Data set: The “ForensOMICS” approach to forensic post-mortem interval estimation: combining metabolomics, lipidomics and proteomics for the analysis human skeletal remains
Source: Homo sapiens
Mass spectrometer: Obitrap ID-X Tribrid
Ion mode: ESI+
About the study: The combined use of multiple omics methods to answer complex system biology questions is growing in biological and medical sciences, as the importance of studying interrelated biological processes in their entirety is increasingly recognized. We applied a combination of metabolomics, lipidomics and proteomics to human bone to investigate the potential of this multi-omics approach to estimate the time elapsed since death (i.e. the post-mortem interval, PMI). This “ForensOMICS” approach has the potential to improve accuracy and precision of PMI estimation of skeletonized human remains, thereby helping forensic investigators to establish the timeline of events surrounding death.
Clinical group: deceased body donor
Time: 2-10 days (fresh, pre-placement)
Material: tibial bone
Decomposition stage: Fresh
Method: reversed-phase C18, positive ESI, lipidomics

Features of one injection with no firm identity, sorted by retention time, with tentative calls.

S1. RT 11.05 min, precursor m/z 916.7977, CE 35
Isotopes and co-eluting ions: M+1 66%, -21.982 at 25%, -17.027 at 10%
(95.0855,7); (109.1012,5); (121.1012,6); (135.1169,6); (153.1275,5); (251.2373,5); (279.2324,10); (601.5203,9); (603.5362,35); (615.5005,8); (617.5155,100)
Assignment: Best ion formula, uncertain: C57H106NO7+.

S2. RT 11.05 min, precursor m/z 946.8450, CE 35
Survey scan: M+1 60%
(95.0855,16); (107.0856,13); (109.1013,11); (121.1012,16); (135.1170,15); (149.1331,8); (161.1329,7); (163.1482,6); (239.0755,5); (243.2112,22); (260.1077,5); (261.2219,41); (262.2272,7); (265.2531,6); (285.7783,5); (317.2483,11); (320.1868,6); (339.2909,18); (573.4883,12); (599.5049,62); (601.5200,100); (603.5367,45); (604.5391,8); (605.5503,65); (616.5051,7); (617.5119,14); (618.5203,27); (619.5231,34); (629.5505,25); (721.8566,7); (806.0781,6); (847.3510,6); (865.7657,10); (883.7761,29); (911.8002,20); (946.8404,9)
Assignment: Best ion formula, uncertain: C59H112NO7+.

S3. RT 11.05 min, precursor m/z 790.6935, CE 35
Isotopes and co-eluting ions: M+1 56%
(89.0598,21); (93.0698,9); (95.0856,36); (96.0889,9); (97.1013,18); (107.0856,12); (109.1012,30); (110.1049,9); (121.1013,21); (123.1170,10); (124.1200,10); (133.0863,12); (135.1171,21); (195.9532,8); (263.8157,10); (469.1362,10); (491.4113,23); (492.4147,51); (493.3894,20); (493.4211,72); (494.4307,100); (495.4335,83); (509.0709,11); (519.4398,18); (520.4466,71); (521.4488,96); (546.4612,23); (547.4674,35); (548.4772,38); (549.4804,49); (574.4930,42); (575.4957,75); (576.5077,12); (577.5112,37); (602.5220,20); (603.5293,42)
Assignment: Ion formula C49H92NO6+; adduct and structure open.

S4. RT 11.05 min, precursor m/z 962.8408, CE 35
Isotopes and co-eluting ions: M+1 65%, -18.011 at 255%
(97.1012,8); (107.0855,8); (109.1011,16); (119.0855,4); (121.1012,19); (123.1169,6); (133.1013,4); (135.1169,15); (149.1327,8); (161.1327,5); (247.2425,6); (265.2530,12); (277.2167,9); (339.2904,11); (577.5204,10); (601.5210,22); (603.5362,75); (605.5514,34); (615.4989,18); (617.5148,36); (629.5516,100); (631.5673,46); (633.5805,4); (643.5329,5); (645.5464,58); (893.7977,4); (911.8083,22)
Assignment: Best ion formula, uncertain: C59H112NO8+.

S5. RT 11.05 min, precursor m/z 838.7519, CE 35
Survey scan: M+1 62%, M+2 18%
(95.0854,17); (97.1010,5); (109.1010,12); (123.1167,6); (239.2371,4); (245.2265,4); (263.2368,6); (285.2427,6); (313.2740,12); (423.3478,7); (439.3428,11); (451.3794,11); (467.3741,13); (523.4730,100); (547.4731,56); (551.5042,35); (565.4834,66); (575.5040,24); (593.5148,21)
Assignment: Best ion formula, uncertain: C51H100NO7+.

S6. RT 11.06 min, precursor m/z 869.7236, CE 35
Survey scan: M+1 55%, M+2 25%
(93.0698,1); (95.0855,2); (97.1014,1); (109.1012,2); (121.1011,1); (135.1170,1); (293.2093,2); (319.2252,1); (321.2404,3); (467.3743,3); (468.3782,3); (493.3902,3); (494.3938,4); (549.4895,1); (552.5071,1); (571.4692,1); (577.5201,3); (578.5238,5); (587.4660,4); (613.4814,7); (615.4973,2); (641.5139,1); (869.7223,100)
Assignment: Best ion formula, uncertain: C53H98NaO7+.

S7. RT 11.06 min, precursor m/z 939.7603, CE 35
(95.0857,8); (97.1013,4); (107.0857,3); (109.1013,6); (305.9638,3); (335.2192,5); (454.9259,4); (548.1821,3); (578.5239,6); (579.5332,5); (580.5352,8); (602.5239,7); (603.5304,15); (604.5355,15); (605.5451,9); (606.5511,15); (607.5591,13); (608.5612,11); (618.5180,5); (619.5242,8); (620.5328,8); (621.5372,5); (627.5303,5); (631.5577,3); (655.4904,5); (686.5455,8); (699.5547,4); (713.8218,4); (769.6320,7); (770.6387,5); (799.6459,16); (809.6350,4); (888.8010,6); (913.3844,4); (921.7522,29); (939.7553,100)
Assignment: Low-mass fragments fit 109.1013 C8H13+, 107.0857 C8H11+, 97.1013 C7H13+, 95.0857 C7H11+. The spectrum may be mixed.

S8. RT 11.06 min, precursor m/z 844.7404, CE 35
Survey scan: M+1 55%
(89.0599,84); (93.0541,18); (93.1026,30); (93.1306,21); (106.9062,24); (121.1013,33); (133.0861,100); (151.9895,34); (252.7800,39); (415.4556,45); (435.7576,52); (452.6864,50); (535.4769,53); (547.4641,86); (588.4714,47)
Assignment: Best ion formula, uncertain: C53H98NO6+.

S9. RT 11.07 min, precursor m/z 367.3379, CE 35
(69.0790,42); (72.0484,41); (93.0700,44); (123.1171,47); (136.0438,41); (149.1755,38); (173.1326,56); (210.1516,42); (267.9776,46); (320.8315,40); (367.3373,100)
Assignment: Ion formula C27H43+; adduct and structure open. This scan alone may not settle the call. Some main peaks are unassigned, so the spectrum may be mixed. The spectrum may be mixed.

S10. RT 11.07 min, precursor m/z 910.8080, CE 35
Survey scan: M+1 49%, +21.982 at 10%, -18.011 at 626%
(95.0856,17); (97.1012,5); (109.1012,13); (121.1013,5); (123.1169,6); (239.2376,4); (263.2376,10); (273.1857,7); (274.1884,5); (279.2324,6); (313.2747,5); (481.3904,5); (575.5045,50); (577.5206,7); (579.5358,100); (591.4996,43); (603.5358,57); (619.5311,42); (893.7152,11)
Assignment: Best ion formula, uncertain: C55H108NO8+.

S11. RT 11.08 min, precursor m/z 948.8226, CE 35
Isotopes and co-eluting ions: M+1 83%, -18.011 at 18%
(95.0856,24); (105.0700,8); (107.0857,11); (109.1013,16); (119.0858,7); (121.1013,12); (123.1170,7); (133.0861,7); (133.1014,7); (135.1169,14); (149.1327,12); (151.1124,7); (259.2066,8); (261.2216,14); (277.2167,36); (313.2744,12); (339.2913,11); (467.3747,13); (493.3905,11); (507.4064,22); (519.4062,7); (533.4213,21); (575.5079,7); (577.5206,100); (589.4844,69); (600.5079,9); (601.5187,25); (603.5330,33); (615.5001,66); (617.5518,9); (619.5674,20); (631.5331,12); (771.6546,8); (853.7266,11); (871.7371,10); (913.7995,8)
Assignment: Low-mass fragments fit 149.1327 C11H17+, 109.1013 C8H13+, 107.0857 C8H11+, 105.0700 C8H9+, 95.0856 C7H11+.

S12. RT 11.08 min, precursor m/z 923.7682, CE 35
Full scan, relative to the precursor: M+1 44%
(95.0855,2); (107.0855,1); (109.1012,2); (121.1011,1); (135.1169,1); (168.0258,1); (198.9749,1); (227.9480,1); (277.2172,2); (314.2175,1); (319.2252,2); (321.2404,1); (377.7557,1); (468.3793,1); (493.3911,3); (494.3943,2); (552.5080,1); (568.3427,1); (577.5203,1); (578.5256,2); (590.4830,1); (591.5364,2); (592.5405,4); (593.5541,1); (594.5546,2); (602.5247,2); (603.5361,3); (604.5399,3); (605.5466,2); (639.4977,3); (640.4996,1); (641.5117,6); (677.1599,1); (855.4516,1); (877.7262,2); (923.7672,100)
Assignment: Losses from the precursor: C2H6O to 877.7262. Best ion formula, uncertain: C57H104NaO7+.

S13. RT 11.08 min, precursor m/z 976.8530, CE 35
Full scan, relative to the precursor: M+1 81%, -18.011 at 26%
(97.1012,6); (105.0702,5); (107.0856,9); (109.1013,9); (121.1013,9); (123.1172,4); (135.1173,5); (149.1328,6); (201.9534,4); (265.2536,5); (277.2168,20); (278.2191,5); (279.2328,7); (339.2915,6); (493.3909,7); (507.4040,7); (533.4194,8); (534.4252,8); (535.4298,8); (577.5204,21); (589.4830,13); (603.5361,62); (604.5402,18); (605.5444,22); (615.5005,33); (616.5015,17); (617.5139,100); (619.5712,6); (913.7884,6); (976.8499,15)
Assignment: Low-mass fragments fit 149.1328 C11H17+, 109.1013 C8H13+, 107.0856 C8H11+, 105.0702 C8H9+, 97.1012 C7H13+.

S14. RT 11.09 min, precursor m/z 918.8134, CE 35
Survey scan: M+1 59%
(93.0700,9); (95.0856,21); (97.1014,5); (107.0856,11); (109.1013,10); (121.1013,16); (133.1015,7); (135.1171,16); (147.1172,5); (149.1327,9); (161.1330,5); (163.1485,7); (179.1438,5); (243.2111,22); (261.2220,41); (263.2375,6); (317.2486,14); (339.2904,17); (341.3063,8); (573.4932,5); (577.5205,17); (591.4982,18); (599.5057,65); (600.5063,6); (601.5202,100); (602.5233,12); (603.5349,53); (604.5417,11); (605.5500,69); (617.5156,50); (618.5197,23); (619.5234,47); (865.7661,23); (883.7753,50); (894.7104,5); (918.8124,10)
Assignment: Losses from the precursor: H2O + NH3 to 883.7753. Best ion formula, uncertain: C57H108NO7+.

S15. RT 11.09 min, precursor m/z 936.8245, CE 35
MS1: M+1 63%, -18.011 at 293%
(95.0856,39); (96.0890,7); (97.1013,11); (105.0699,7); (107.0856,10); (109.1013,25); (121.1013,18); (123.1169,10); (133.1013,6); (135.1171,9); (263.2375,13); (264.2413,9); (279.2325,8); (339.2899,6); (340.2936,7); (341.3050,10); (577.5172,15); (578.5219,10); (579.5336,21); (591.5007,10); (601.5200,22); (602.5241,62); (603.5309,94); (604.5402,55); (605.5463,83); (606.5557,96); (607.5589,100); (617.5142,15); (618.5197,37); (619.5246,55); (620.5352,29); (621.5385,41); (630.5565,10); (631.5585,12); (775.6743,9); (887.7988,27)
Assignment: Best ion formula, uncertain: C57H110NO8+.
